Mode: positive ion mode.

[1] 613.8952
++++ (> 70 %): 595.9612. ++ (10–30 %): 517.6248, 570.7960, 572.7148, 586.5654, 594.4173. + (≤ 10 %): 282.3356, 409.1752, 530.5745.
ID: Reads as inorganic or metal-containing ion. The spectrum may be mixed. Retention 1914 s. Collision energy 35.

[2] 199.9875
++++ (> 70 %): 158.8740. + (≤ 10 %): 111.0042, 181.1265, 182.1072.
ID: Reads as inorganic or metal-containing ion. A better scan would help confirm this. The spectrum may be mixed. Retention 1928 s. Collision energy 35.

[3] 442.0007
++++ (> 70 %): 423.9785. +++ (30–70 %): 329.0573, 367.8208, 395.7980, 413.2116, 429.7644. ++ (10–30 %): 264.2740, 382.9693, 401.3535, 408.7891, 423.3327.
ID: Reads as inorganic or metal-containing ion. The spectrum may be mixed. Retention 1943 s. Collision energy 35.

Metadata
Acquired on: LTQ-FT (Thermo Fisher Scientific)
Sample metadata: blank injection
Title: LC-MS analysis of parsley
Accession: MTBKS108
